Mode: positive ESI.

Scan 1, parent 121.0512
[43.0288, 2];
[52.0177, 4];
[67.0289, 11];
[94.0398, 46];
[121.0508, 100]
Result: [M+H]+ of C5H4N4, probably Purine, c1ncc2nc[nH]c2n1. Confidence 0.86. Retention time: 9.1 min.
Peaks:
52.0177 C3H2N+ loss of C2H3N3
67.0289 C3H3N2+ loss of C2H2N2
94.0398 C4H4N3+ loss of HCN
121.0508 precursor
Chance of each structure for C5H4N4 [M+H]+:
Purine, c1ncc2nc[nH]c2n1: 86%
something else: 14%

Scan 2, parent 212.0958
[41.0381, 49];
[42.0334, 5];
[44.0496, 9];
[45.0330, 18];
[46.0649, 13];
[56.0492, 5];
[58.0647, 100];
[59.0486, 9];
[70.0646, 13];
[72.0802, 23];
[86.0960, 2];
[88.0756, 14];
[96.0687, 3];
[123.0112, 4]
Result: [M]+ of C7H18NO4S, probably C[N+](C)(CCO)CCCS(=O)(=O)[O-]. Class: Organic sulfonic acids and derivatives. Confidence 0.81. Retention time: 9.1 min.
Peaks:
41.0381 C3H5+
42.0334 C2H4N+
44.0496 C2H6N+
45.0330 C2H5O+
46.0649 C2H8N+
56.0492 C3H6N+
58.0647 C3H8N+ dimethyliminium
59.0486 C3H7O+
70.0646 C4H8N+
72.0802 C4H10N+
88.0756 C4H10NO+
123.0112 C3H7O3S+ loss of C4H11NO
Chance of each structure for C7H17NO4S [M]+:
C[N+](C)(CCO)CCCS(=O)(=O)[O-]: 81%
something else: 19%

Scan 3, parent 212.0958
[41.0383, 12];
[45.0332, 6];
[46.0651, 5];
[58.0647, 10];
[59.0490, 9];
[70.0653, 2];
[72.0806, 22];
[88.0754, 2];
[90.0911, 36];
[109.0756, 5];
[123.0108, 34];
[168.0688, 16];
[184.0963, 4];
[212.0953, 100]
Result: Composition C7H18NO4S+; not identified further. Confidence 1.00. Retention time: 9.2 min.
Peaks:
41.0383 C3H5+
45.0332 C2H5O+
46.0651 C2H8N+
58.0647 C3H8N+
59.0490 C3H7O+
70.0653 C4H8N+
72.0806 C4H10N+
88.0754 C4H10NO+
90.0911 C4H12NO+
123.0108 C3H7O3S+ loss of C4H11NO
168.0688 C5H14NO3S+ loss of C2H4O
212.0953 precursor
Chance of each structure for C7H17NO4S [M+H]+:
C[N+](C)(CCO)CCCS(=O)(=O)[O-]: 30%
something else: 70%

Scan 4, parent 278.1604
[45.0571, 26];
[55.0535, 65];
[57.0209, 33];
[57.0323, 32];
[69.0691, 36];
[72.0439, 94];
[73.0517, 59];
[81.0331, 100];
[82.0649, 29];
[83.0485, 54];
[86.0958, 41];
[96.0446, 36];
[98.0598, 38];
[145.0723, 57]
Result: Likely formula C12H23NO6 ([M+H]+, ion C12H24NO6+). Class: Carboxylic acids and derivatives. This scan alone may not settle the call. Confidence 0.92. Retention time: 9.5 min.
Peaks:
55.0535 C4H7+
69.0691 C5H9+
72.0439 C3H6NO+
81.0331 C5H5O+
82.0649 C5H8N+
83.0485 C5H7O+
86.0958 C5H12N+
96.0446 C5H6NO+
98.0598 C5H8NO+

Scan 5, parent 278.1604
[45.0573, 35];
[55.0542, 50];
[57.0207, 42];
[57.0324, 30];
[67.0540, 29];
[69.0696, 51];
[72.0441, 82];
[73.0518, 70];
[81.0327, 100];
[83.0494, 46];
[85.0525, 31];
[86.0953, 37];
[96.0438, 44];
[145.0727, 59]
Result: Likely formula C12H23NO6 ([M+H]+, ion C12H24NO6+). Class: Carboxylic acids and derivatives. This scan alone may not settle the call. Confidence 0.92. Retention time: 9.5 min.
Peaks:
55.0542 C4H7+
67.0540 C5H7+
69.0696 C5H9+
72.0441 C3H6NO+
81.0327 C5H5O+
83.0494 C5H7O+
86.0953 C5H12N+
96.0438 C5H6NO+

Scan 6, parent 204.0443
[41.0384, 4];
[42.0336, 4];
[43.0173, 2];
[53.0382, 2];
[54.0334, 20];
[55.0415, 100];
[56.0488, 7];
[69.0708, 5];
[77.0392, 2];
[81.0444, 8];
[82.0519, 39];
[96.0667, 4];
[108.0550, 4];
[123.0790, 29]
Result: Formula candidates: C6H10N3O3S+ (72% of fragment height). If right, neutral C6H9N3O3S, [M+H]+. Assuming C6H10N3O3S+: main product ions: 108.0550 C5H6N3+, 81.0444 C4H5N2+, 56.0488 C3H6N+, 54.0334 C3H4N+, 42.0336 C2H4N+, 41.0384 C3H5+. Retention time: 9.6 min.

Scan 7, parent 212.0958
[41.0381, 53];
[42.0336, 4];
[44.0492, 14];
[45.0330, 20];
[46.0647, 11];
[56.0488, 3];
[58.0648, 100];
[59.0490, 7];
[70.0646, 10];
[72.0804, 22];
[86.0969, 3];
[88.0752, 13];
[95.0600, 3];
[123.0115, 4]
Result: [M]+ of C7H18NO4S, probably C[N+](C)(CCO)CCCS(=O)(=O)[O-]. Class: Organic sulfonic acids and derivatives. Confidence 0.81. Retention time: 9.6 min.
Peaks:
41.0381 C3H5+
44.0492 C2H6N+
45.0330 C2H5O+
46.0647 C2H8N+
58.0648 C3H8N+ dimethyliminium
59.0490 C3H7O+
70.0646 C4H8N+
72.0804 C4H10N+
88.0752 C4H10NO+
123.0115 C3H7O3S+ loss of C4H11NO
Chance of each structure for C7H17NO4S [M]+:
C[N+](C)(CCO)CCCS(=O)(=O)[O-]: 81%
something else: 19%

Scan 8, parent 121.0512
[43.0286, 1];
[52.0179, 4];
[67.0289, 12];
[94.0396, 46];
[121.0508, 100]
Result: [M+H]+ of C5H4N4, probably Purine, c1ncc2nc[nH]c2n1. Confidence 0.86. Retention time: 9.7 min.
Peaks:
52.0179 C3H2N+ loss of C2H3N3
67.0289 C3H3N2+ loss of C2H2N2
94.0396 C4H4N3+ loss of HCN
121.0508 precursor
Chance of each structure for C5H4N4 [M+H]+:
Purine, c1ncc2nc[nH]c2n1: 86%
something else: 14%

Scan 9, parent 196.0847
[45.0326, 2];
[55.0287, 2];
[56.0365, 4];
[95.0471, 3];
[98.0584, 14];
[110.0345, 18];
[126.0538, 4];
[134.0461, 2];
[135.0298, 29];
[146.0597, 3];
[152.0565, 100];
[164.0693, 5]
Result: Likely formula C7H9N5O2 ([M+H]+, ion C7H10N5O2+). Confidence 0.79. Retention time: 10.0 min.
Peaks:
110.0345 C4H4N3O+ loss of C3H6N2O
135.0298 C5H3N4O+ loss of C2H7NO
152.0565 C5H6N5O+ loss of C2H4O

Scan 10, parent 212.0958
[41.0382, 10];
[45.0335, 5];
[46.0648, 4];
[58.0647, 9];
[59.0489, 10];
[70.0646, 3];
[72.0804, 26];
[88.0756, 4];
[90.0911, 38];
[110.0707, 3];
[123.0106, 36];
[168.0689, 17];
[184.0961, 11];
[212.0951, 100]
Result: Composition C7H18NO4S+; not identified further. Class: Organic sulfonic acids and derivatives. Confidence 1.00. Retention time: 10.1 min.
Peaks:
41.0382 C3H5+
45.0335 C2H5O+
46.0648 C2H8N+
58.0647 C3H8N+
59.0489 C3H7O+
70.0646 C4H8N+
72.0804 C4H10N+
88.0756 C4H10NO+
90.0911 C4H12NO+
123.0106 C3H7O3S+ loss of C4H11NO
168.0689 C5H14NO3S+ loss of C2H4O
212.0951 precursor
Chance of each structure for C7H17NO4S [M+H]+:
C[N+](C)(CCO)CCCS(=O)(=O)[O-]: 30%
something else: 70%

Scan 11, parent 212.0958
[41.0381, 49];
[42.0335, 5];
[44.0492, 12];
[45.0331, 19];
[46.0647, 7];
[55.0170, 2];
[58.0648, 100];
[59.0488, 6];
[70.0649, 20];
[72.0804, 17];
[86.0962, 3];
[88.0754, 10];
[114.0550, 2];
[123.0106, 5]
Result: [M]+ of C7H18NO4S, probably C[N+](C)(CCO)CCCS(=O)(=O)[O-]. Class: Organic sulfonic acids and derivatives. Confidence 0.81. Retention time: 10.1 min.
Peaks:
41.0381 C3H5+
42.0335 C2H4N+
44.0492 C2H6N+
45.0331 C2H5O+
46.0647 C2H8N+
58.0648 C3H8N+ dimethyliminium
59.0488 C3H7O+
70.0649 C4H8N+
72.0804 C4H10N+
88.0754 C4H10NO+
123.0106 C3H7O3S+ loss of C4H11NO
Chance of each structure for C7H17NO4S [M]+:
C[N+](C)(CCO)CCCS(=O)(=O)[O-]: 81%
something else: 19%

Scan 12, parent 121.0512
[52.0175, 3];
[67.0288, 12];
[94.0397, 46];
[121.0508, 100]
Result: [M+H]+ of C5H4N4, probably Purine, c1ncc2nc[nH]c2n1. Confidence 0.86. Retention time: 10.1 min.
Peaks:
52.0175 C3H2N+ loss of C2H3N3
67.0288 C3H3N2+ loss of C2H2N2
94.0397 C4H4N3+ loss of HCN
121.0508 precursor
Chance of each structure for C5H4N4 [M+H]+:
Purine, c1ncc2nc[nH]c2n1: 86%
something else: 14%

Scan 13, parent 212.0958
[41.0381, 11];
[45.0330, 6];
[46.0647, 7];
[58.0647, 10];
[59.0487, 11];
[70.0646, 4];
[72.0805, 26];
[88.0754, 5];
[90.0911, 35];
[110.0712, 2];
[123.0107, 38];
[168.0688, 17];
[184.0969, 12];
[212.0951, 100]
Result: Composition C7H18NO4S+; not identified further. Class: Organic sulfonic acids and derivatives. Confidence 1.00. Retention time: 10.1 min.
Peaks:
41.0381 C3H5+
45.0330 C2H5O+
46.0647 C2H8N+
58.0647 C3H8N+
59.0487 C3H7O+
70.0646 C4H8N+
72.0805 C4H10N+
88.0754 C4H10NO+
90.0911 C4H12NO+
123.0107 C3H7O3S+ loss of C4H11NO
168.0688 C5H14NO3S+ loss of C2H4O
212.0951 precursor
Chance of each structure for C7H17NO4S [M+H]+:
C[N+](C)(CCO)CCCS(=O)(=O)[O-]: 30%
something else: 70%

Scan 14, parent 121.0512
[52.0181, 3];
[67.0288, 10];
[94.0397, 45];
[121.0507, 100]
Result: [M+H]+ of C5H4N4, probably Purine, c1ncc2nc[nH]c2n1. Confidence 0.86. Retention time: 10.2 min.
Peaks:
52.0181 C3H2N+ loss of C2H3N3
67.0288 C3H3N2+ loss of C2H2N2
94.0397 C4H4N3+ loss of HCN
121.0507 precursor
Chance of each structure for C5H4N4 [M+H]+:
Purine, c1ncc2nc[nH]c2n1: 86%
something else: 14%

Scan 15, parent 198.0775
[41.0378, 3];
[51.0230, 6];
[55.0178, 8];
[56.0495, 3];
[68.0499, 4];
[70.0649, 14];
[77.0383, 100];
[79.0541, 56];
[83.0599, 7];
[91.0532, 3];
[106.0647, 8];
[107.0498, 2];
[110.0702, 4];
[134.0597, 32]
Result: Likely formula C9H11NO4 ([M+H]+, ion C9H12NO4+). Confidence 0.81. Retention time: 10.6 min.
Peaks:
51.0230 C4H3+
55.0178 C3H3O+
68.0499 C4H6N+
70.0649 C4H8N+
77.0383 C6H5+
79.0541 C6H7+
106.0647 C7H8N+ loss of C2H4O4
134.0597 C8H8NO+ loss of CH2O2 + H2O
Chance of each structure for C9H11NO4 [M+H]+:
dopa, NC(Cc1ccc(O)c(O)c1)C(=O)O: 21%
something else: 79%

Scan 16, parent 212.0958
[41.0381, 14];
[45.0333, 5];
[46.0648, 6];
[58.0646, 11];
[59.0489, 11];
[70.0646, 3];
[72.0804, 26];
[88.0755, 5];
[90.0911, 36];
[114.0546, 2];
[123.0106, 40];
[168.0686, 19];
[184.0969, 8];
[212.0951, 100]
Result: Composition C7H18NO4S+; not identified further. Confidence 1.00. Retention time: 10.7 min.
Peaks:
41.0381 C3H5+
45.0333 C2H5O+
46.0648 C2H8N+
58.0646 C3H8N+
59.0489 C3H7O+
70.0646 C4H8N+
72.0804 C4H10N+
88.0755 C4H10NO+
90.0911 C4H12NO+
114.0546 C5H8NO2+ loss of C2H10O2S
123.0106 C3H7O3S+ loss of C4H11NO
168.0686 C5H14NO3S+ loss of C2H4O
212.0951 precursor
Chance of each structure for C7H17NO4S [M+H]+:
C[N+](C)(CCO)CCCS(=O)(=O)[O-]: 30%
something else: 70%

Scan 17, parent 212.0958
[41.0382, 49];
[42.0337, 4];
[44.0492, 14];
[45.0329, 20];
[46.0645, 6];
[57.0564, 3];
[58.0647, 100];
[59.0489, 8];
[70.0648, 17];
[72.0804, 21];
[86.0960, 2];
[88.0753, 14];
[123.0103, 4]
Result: [M]+ of C7H18NO4S, probably C[N+](C)(CCO)CCCS(=O)(=O)[O-]. Confidence 0.81. Retention time: 10.7 min.
Peaks:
41.0382 C3H5+
42.0337 C2H4N+
44.0492 C2H6N+
45.0329 C2H5O+
46.0645 C2H8N+
58.0647 C3H8N+ dimethyliminium
59.0489 C3H7O+
70.0648 C4H8N+
72.0804 C4H10N+
88.0753 C4H10NO+
Chance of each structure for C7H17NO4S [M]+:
C[N+](C)(CCO)CCCS(=O)(=O)[O-]: 81%
something else: 19%

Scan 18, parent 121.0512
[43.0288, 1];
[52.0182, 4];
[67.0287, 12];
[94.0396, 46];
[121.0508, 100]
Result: [M+H]+ of C5H4N4, probably Purine, c1ncc2nc[nH]c2n1. Confidence 0.86. Retention time: 10.7 min.
Peaks:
52.0182 C3H2N+ loss of C2H3N3
67.0287 C3H3N2+ loss of C2H2N2
94.0396 C4H4N3+ loss of HCN
121.0508 precursor
Chance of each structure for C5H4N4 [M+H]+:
Purine, c1ncc2nc[nH]c2n1: 86%
something else: 14%

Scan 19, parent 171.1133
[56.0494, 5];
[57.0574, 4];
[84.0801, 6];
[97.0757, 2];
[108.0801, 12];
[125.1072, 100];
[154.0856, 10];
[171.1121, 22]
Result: Likely formula C8H14N2O2 ([M+H]+, ion C8H15N2O2+). Class: Carboxylic acids and derivatives. Confidence 0.90. Retention time: 11.0 min.
Peaks:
56.0494 C3H6N+
84.0801 C5H10N+ loss of C3H5NO2
108.0801 C7H10N+ loss of CH5NO2
125.1072 C7H13N2+ loss of CH2O2
154.0856 C8H12NO2+ loss of NH3
171.1121 precursor

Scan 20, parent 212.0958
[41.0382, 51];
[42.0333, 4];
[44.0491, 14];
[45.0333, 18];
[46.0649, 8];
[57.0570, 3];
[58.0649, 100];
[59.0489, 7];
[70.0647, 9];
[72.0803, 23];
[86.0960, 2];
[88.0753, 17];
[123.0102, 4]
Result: [M]+ of C7H18NO4S, probably C[N+](C)(CCO)CCCS(=O)(=O)[O-]. Class: Organic sulfonic acids and derivatives. Confidence 0.81. Retention time: 11.2 min.
Peaks:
41.0382 C3H5+
42.0333 C2H4N+
44.0491 C2H6N+
45.0333 C2H5O+
46.0649 C2H8N+
58.0649 C3H8N+ dimethyliminium
59.0489 C3H7O+
70.0647 C4H8N+
72.0803 C4H10N+
88.0753 C4H10NO+
123.0102 C3H7O3S+ loss of C4H11NO
Chance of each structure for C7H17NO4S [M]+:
C[N+](C)(CCO)CCCS(=O)(=O)[O-]: 81%
something else: 19%

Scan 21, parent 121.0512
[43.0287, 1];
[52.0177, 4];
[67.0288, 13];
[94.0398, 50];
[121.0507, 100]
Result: [M+H]+ of C5H4N4, probably Purine, c1ncc2nc[nH]c2n1. Confidence 0.86. Retention time: 11.2 min.
Peaks:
52.0177 C3H2N+ loss of C2H3N3
67.0288 C3H3N2+ loss of C2H2N2
94.0398 C4H4N3+ loss of HCN
121.0507 precursor
Chance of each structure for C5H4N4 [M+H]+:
Purine, c1ncc2nc[nH]c2n1: 86%
something else: 14%

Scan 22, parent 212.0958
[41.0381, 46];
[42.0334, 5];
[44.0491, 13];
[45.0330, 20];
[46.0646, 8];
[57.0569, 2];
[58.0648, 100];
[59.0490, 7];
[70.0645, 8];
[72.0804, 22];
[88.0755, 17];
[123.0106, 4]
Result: [M]+ of C7H18NO4S, probably C[N+](C)(CCO)CCCS(=O)(=O)[O-]. Class: Organic sulfonic acids and derivatives. Confidence 0.81. Retention time: 11.2 min.
Peaks:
41.0381 C3H5+
42.0334 C2H4N+
44.0491 C2H6N+
45.0330 C2H5O+
46.0646 C2H8N+
58.0648 C3H8N+ dimethyliminium
59.0490 C3H7O+
70.0645 C4H8N+
72.0804 C4H10N+
88.0755 C4H10NO+
Chance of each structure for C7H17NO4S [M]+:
C[N+](C)(CCO)CCCS(=O)(=O)[O-]: 81%
something else: 19%

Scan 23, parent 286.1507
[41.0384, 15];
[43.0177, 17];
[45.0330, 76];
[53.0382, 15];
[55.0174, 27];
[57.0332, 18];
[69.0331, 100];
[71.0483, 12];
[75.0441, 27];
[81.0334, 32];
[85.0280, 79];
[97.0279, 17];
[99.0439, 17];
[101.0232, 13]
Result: Likely formula C10H20O8 ([M+NH4]+, ion C10H24NO8+). Confidence 0.90. Retention time: 11.3 min.
Peaks:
41.0384 C3H5+
43.0177 C2H3O+
45.0330 C2H5O+
53.0382 C4H5+
55.0174 C3H3O+
57.0332 C3H5O+
69.0331 C4H5O+
71.0483 C4H7O+
75.0441 C3H7O2+
81.0334 C5H5O+
85.0280 C4H5O2+
97.0279 C5H5O2+
99.0439 C5H7O2+
101.0232 C4H5O3+

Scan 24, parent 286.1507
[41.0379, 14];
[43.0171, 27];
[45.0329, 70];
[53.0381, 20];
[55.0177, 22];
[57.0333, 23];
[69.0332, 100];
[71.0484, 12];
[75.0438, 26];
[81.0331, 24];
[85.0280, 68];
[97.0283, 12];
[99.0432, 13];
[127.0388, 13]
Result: Likely formula C10H20O8 ([M+NH4]+, ion C10H24NO8+). Confidence 0.90. Retention time: 11.3 min.
Peaks:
41.0379 C3H5+
43.0171 C2H3O+
45.0329 C2H5O+
53.0381 C4H5+
55.0177 C3H3O+
57.0333 C3H5O+
69.0332 C4H5O+
71.0484 C4H7O+
75.0438 C3H7O2+
81.0331 C5H5O+
85.0280 C4H5O2+
97.0283 C5H5O2+
99.0432 C5H7O2+
127.0388 C6H7O3+

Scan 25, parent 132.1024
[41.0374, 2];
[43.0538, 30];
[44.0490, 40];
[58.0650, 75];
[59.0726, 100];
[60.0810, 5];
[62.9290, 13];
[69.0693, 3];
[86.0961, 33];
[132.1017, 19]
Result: Tentatively Leucine, CC(C)CC(N)C(=O)O or a related isomer (C6H13NO2, [M+H]+). Class: Carboxylic acids and derivatives. Confidence 0.60. Retention time: 11.5 min.
Peaks:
43.0538 C3H7+ loss of C3H7NO2
44.0490 C2H6N+ loss of C4H8O2
58.0650 C3H8N+ loss of C3H6O2
60.0810 C3H10N+ loss of C3H4O2
86.0961 C5H12N+ loss of CH2O2
132.1017 precursor
Chance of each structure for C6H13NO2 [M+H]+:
Leucine, CC(C)CC(N)C(=O)O: 60%
something else: 40%

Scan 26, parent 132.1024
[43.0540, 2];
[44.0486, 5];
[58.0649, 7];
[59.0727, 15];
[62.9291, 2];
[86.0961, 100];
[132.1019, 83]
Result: Likely Leucine, CC(C)CC(N)C(=O)O or a close isomer (C6H13NO2, [M+H]+). Class: Carboxylic acids and derivatives. Confidence 0.80. Retention time: 11.6 min.
Peaks:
44.0486 C2H6N+ loss of C4H8O2
58.0649 C3H8N+ loss of C3H6O2
86.0961 C5H12N+ loss of CH2O2
132.1019 precursor
Chance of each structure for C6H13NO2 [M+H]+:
Leucine, CC(C)CC(N)C(=O)O: 80%
something else: 20%

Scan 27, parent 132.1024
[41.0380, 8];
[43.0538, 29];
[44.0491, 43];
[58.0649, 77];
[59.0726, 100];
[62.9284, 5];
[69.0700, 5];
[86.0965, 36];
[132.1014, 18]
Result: Tentatively Leucine, CC(C)CC(N)C(=O)O or a related isomer (C6H13NO2, [M+H]+). Class: Carboxylic acids and derivatives. Confidence 0.60. Retention time: 11.6 min.
Peaks:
41.0380 C3H5+ loss of C3H9NO2
43.0538 C3H7+ loss of C3H7NO2
44.0491 C2H6N+ loss of C4H8O2
58.0649 C3H8N+ loss of C3H6O2
69.0700 C5H9+ loss of CH5NO2
86.0965 C5H12N+ loss of CH2O2
132.1014 precursor
Chance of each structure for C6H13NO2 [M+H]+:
Leucine, CC(C)CC(N)C(=O)O: 60%
something else: 40%

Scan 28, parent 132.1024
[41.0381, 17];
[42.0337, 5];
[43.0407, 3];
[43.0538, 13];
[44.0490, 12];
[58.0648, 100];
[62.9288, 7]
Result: Tentatively Leucine, CC(C)CC(N)C(=O)O or a related isomer (C6H13NO2, [M+H]+). Class: Carboxylic acids and derivatives. Confidence 0.67. Retention time: 11.6 min.
Peaks:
41.0381 C3H5+ loss of C3H9NO2
42.0337 C2H4N+ loss of C4H10O2
43.0538 C3H7+ loss of C3H7NO2
44.0490 C2H6N+ loss of C4H8O2
58.0648 C3H8N+ loss of C3H6O2
Chance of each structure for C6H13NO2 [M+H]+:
Leucine, CC(C)CC(N)C(=O)O: 67%
Norleucine, CCCCC(N)C(=O)O: 3%
something else: 30%

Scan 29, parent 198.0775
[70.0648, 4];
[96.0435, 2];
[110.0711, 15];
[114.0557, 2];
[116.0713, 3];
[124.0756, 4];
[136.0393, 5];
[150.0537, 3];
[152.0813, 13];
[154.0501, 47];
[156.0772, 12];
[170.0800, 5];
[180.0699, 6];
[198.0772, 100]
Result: Fragments with one fitting formula: 124.0756 C7H10NO+, 110.0711 C5H8N3+, 70.0648 C4H8N+. Retention time: 11.6 min.

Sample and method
Species: Mus musculus
Mass spectrometer: Agilent 6545 series quadrupole
Strain: C57BL/6
Mouse group: A
Time: day 5
Material: feces
Study: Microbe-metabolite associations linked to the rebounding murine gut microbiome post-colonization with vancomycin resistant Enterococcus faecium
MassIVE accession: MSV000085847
